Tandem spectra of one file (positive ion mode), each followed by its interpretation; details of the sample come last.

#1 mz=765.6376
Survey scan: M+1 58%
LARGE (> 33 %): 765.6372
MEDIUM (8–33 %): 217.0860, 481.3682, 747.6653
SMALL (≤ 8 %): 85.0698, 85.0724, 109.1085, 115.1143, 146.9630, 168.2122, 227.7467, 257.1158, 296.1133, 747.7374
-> The ion is C48H86NaO5+. This ion alone may not settle the call. RT = 684 s Energy setting: 35.

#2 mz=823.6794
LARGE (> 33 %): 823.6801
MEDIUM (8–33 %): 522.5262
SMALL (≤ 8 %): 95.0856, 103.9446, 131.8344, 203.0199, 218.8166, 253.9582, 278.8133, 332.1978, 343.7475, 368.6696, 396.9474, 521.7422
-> Ion formula probably C51H92NaO6+. A better scan would help confirm this. The spectrum may be mixed. RT = 697 s Energy setting: 35.

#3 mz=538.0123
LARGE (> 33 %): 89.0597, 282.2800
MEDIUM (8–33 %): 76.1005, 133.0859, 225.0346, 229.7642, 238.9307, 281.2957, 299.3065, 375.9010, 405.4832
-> Fragments with one fitting formula: 89.0597 C4H9O2+. RT = 698 s Energy setting: 35.

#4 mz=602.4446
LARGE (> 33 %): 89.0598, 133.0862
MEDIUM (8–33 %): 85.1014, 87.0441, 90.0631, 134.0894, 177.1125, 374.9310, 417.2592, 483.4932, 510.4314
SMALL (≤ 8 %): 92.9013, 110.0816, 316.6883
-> Fragments with one fitting formula: 89.0598 C4H9O2+, 87.0441 C4H7O2+, 85.1014 C6H13+. The spectrum may be mixed. RT = 700 s Energy setting: 35.

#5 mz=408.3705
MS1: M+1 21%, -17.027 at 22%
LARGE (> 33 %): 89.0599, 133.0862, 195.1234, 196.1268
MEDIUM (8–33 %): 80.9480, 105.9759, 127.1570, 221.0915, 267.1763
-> Fragments with one fitting formula: 89.0599 C4H9O2+. RT = 705 s Energy setting: 35.

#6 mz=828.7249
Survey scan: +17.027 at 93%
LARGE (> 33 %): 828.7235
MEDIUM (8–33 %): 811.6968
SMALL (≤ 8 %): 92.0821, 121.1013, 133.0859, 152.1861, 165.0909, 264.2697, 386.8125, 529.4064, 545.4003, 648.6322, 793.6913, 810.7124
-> Neutral losses: NH3 to 811.6968, H2O to 810.7124. Fragments with one fitting formula: 121.1013 C9H13+. RT = 710 s Energy setting: 35.

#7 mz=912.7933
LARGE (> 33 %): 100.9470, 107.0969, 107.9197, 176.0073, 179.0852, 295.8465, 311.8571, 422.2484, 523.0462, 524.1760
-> Ion formula probably C58H104NO6+. What was isolated is the M+2 isotope of that ion. RT = 711 s Energy setting: 35.

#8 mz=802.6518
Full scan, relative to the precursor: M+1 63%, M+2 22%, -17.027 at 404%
LARGE (> 33 %): 93.0699 [C7H9+], 95.0857 [C7H11+], 109.1012 [C8H13+], 123.1171 [C9H15+], 135.1169 [C10H15+], 149.1326 [C11H17+], 187.0755 [C12H11O2+], 253.1229 [C17H17O2+], 264.2691 [C18H34N+], 283.2638 [C18H35O2+], 416.3536 [C27H46NO2+], 561.6139, 767.6946
MEDIUM (8–33 %): 163.1485 [C12H19+]
-> Ion formula probably C56H84NO2+. (p = 0.74). RT = 715 s Energy setting: 35.

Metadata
Species: Homo sapiens
MS platform: Obitrap ID-X Tribrid
Study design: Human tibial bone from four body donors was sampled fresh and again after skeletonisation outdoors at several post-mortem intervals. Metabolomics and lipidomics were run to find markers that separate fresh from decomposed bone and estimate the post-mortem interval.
Run details: decomposition stage: Skeletonised; method: reversed-phase C18, positive ESI, lipidomics; material: tibial bone; clinical group: deceased body donor; time: 219 days post-mortem
Project: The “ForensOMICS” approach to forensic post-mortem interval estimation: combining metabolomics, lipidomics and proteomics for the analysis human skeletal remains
